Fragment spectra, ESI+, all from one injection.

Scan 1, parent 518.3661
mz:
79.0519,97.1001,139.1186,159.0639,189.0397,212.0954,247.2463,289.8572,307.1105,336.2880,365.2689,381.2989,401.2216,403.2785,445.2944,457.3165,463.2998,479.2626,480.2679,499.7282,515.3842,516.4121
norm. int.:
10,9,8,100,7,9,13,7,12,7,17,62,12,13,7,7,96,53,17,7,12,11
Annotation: Tentative composition C27H52NO8+. Much of the strong signal is not assigned to this ion. RT = 9.5 min

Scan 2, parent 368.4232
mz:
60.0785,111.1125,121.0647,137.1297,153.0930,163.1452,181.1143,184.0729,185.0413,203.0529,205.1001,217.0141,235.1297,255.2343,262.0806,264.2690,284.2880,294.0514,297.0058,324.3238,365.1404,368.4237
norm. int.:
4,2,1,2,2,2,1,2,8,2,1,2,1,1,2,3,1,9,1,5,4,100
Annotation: Tentative composition C25H54N+. This scan alone may not settle the call. RT = 9.7 min

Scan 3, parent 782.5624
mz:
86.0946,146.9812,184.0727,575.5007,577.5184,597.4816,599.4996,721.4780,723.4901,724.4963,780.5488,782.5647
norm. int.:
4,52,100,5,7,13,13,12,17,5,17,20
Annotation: Tentative composition C44H81NO8P+. (p = 0.70). RT = 9.7 min.
Peaks:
- m/z 184.0727 C5H15NO4P+
- m/z 575.5007 C37H67O4+
- m/z 599.4996 C39H67O4+
- m/z 723.4901 C41H72O8P+ (loss of C3H9N)
- m/z 782.5647 C44H81NO8P+ (precursor)

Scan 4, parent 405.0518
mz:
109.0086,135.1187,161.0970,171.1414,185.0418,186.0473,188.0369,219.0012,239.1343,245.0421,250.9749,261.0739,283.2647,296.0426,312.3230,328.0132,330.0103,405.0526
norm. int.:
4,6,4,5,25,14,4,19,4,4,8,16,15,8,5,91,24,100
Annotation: Ion C24H18ClS2+, likely [M]+ of C24H18ClS2; structure open. (p = 0.85). RT = 9.7 min.
Peaks:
- m/z 185.0418 C12H9S+
- m/z 219.0012 C12H8ClS+
- m/z 245.0421 C17H9S+
- m/z 250.9749 C12H8ClS2+
- m/z 328.0132 C18H13ClS2+•
- m/z 405.0526 C24H18ClS2+ (precursor)
Ranked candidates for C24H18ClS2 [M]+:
- Clc1ccc(Sc2ccc([S+](c3ccccc3)c3ccccc3)cc2)cc1 (in silico) (0.18)
- (4-chlorophenyl)-phenyl-(4-phenylsulfanylphenyl)sulfanium, Clc1ccc([S+](c2ccccc2)c2ccc(Sc3ccccc3)cc2)cc1 (0.08)
- none of these (0.74)

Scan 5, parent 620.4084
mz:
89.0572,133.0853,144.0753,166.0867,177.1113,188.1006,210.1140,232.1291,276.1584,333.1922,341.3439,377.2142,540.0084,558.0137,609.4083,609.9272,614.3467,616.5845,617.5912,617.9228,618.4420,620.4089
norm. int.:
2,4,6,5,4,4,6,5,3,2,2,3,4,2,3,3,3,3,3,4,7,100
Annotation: Small ions: 144.0753 C5H10N3O2+, 133.0853 C6H13O3+. Possible markers: 133.0853 (polyethylene glycol unit). RT = 9.7 min

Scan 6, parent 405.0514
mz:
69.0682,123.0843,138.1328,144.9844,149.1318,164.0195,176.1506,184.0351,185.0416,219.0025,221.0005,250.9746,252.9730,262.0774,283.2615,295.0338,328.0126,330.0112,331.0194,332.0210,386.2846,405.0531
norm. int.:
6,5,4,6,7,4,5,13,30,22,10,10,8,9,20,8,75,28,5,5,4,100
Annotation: Ion C24H18ClS2+, likely [M]+ of C24H18ClS2; structure open. (p = 0.84). RT = 9.8 min.
Peaks:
- m/z 185.0416 C12H9S+
- m/z 219.0025 C12H8ClS+
- m/z 250.9746 C12H8ClS2+
- m/z 295.0338 C18H12ClS+
- m/z 328.0126 C18H13ClS2+•
- m/z 405.0531 C24H18ClS2+ (precursor)
Ranked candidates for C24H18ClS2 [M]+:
- Clc1ccc(Sc2ccc([S+](c3ccccc3)c3ccccc3)cc2)cc1 (in silico) (0.18)
- (4-chlorophenyl)-phenyl-(4-phenylsulfanylphenyl)sulfanium, Clc1ccc([S+](c2ccccc2)c2ccc(Sc3ccccc3)cc2)cc1 (0.08)
- none of these (0.74)

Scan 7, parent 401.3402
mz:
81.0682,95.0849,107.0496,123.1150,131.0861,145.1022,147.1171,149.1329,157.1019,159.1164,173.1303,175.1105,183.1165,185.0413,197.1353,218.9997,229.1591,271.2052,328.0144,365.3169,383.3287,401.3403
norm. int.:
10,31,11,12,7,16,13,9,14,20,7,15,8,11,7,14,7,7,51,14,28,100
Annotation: Composition C27H45O2+; not identified further. RT = 9.8 min

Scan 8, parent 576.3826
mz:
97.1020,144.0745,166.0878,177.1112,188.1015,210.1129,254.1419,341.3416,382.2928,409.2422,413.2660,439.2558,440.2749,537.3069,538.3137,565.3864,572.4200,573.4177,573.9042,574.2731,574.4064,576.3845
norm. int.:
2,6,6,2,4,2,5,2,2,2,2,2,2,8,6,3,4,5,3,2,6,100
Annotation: No confident match or formula. RT = 9.9 min

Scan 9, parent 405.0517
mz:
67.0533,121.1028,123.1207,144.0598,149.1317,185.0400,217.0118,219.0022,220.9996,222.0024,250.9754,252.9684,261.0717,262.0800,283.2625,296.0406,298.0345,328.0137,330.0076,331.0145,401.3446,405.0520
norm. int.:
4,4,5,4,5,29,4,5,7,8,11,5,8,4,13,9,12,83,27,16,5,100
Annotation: Ion C24H18ClS2+, likely [M]+ of C24H18ClS2; structure open. (p = 0.84). RT = 9.9 min.
Peaks:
- m/z 67.0533 C5H7+
- m/z 185.0400 C12H9S+
- m/z 217.0118 C12H9S2+
- m/z 219.0022 C12H8ClS+
- m/z 261.0717 C18H13S+
- m/z 296.0406 C18H13ClS+•
- m/z 328.0137 C18H13ClS2+•
- m/z 405.0520 C24H18ClS2+ (precursor)
Ranked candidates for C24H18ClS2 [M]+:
- Clc1ccc(Sc2ccc([S+](c3ccccc3)c3ccccc3)cc2)cc1 (in silico) (0.18)
- (4-chlorophenyl)-phenyl-(4-phenylsulfanylphenyl)sulfanium, Clc1ccc([S+](c2ccccc2)c2ccc(Sc3ccccc3)cc2)cc1 (0.08)
- none of these (0.74)

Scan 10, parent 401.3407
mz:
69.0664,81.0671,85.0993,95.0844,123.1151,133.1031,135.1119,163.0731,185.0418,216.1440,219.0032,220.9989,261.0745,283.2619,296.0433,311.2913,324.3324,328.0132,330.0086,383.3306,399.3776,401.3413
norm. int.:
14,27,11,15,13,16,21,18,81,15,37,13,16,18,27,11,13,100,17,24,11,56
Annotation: Tentative composition C27H45O2+. Much of the strong signal is not assigned to this ion. RT = 9.9 min

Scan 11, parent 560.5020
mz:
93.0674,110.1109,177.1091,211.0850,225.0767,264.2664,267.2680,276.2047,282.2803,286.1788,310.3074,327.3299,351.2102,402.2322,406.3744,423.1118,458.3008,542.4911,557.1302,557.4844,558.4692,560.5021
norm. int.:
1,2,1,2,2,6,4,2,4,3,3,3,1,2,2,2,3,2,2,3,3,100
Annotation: Composition C34H67NNaO3+; not identified further. This ion alone may not settle the call. RT = 9.9 min

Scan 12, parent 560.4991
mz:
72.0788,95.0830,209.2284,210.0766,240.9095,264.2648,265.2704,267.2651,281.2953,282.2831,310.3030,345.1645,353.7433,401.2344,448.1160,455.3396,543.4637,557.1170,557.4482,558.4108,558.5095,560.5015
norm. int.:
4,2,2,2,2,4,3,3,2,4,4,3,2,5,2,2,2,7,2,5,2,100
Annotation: Composition C34H67NNaO3+; not identified further. This ion alone may not settle the call. RT = 10.0 min

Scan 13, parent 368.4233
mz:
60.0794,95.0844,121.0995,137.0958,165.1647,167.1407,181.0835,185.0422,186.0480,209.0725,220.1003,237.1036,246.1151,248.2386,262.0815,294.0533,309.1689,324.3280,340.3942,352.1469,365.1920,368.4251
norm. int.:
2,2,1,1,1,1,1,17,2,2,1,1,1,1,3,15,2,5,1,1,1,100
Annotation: Tentative composition C25H54N+. This scan alone may not settle the call. RT = 10.0 min

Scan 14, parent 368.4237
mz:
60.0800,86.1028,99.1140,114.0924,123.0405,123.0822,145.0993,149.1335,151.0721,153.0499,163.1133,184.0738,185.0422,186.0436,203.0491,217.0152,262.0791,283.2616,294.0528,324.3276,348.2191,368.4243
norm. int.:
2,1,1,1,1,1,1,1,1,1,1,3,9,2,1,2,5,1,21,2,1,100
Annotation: Tentative composition C25H54N+. This scan alone may not settle the call. RT = 10.0 min

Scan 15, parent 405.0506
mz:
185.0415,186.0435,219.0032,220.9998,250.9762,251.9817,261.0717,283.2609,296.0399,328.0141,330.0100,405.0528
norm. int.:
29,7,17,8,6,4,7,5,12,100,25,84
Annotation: Ion C24H18ClS2+, likely [M]+ of C24H18ClS2; structure open. (p = 0.86). RT = 10.0 min.
Peaks:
- m/z 185.0415 C12H9S+
- m/z 261.0717 C18H13S+
- m/z 296.0399 C18H13ClS+•
- m/z 328.0141 C18H13ClS2+•
- m/z 405.0528 C24H18ClS2+ (precursor)
Ranked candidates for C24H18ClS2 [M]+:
- Clc1ccc(Sc2ccc([S+](c3ccccc3)c3ccccc3)cc2)cc1 (in silico) (0.18)
- (4-chlorophenyl)-phenyl-(4-phenylsulfanylphenyl)sulfanium, Clc1ccc([S+](c2ccccc2)c2ccc(Sc3ccccc3)cc2)cc1 (0.08)
- none of these (0.74)

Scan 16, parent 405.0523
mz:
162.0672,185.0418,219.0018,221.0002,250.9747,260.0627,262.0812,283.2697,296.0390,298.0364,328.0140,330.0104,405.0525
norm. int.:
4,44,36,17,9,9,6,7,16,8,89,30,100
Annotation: Ion C24H18ClS2+, likely [M]+ of C24H18ClS2; structure open. (p = 0.87). RT = 10.0 min.
Peaks:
- m/z 185.0418 C12H9S+
- m/z 219.0018 C12H8ClS+
- m/z 250.9747 C12H8ClS2+
- m/z 260.0627 C18H12S+•
- m/z 296.0390 C18H13ClS+•
- m/z 328.0140 C18H13ClS2+•
- m/z 405.0525 C24H18ClS2+ (precursor)
Ranked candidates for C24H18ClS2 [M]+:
- Clc1ccc(Sc2ccc([S+](c3ccccc3)c3ccccc3)cc2)cc1 (in silico) (0.18)
- (4-chlorophenyl)-phenyl-(4-phenylsulfanylphenyl)sulfanium, Clc1ccc([S+](c2ccccc2)c2ccc(Sc3ccccc3)cc2)cc1 (0.08)
- none of these (0.74)

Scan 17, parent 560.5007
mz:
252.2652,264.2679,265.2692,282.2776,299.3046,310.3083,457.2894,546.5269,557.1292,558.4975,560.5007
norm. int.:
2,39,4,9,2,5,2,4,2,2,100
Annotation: Probably Cer 34:1;O2, C34H67NO3, as [M+Na]+. This ion alone may not settle the call. (p = 0.73). RT = 10.1 min.
Peaks:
- m/z 264.2679 C18H34N+
- m/z 282.2776 C18H36NO+
- m/z 310.3083 C20H40NO+

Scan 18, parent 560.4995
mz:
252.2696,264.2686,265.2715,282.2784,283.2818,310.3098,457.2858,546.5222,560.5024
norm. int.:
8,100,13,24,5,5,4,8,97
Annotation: Ranked ion formulas (unconfirmed): C36H66NO3+, score 0.35. RT = 10.1 min

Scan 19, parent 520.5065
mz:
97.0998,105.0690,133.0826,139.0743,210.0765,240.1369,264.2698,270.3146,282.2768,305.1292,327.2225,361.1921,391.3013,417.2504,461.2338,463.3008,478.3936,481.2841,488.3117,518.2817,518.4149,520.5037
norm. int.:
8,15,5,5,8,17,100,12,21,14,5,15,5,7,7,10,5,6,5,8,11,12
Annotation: Tentative composition C34H66NO2+. RT = 10.1 min

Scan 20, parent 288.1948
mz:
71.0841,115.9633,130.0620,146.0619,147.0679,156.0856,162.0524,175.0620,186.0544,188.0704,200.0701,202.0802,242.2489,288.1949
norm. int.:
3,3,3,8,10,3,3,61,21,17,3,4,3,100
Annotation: Composition C18H26NO2+; not identified further. Class: Quinolines and derivatives. This scan alone may not settle the call. (p = 0.98). RT = 10.1 min.
Peaks:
- m/z 147.0679 C9H9NO+•
- m/z 175.0620 C10H9NO2+•
- m/z 188.0704 C11H10NO2+
- m/z 288.1949 C18H26NO2+ (precursor)

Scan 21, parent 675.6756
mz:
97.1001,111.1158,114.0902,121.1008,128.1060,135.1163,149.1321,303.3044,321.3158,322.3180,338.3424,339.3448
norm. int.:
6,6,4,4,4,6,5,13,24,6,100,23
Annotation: Composition C44H87N2O2+; not identified further. RT = 10.2 min

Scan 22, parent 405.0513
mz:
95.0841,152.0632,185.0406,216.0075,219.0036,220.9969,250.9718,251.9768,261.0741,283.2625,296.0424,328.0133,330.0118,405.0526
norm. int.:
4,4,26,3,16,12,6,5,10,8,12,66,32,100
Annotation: Ion C24H18ClS2+, likely [M]+ of C24H18ClS2; structure open. (p = 0.87). RT = 10.3 min.
Peaks:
- m/z 185.0406 C12H9S+
- m/z 328.0133 C18H13ClS2+•
- m/z 405.0526 C24H18ClS2+ (precursor)
Ranked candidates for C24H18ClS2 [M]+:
- Clc1ccc(Sc2ccc([S+](c3ccccc3)c3ccccc3)cc2)cc1 (in silico) (0.18)
- (4-chlorophenyl)-phenyl-(4-phenylsulfanylphenyl)sulfanium, Clc1ccc([S+](c2ccccc2)c2ccc(Sc3ccccc3)cc2)cc1 (0.08)
- none of these (0.74)

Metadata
Source: Pseudomonas aeruginosa
Mass spectrometer: impact
Preparation in this study: Cultures extracted with 1:1 ethyl acetate/methanol, dried, resuspended in methanol with glycocholic acid, diluted 10-fold. Bruker Maxis II qTOF, Agilent UPLC, Kinetex C18, 9 min water-acetonitrile gradient with 0.1% formic acid, positive mode data-dependent MS/MS.
This injection: time: 72 h; strain: PAO1; medium: SCFM1 with 0.5% porcine gastric mucin
Project: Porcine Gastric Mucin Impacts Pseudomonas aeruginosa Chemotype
Tags: mucin, porcine gastric mucin, artificial sputum medium, ASM
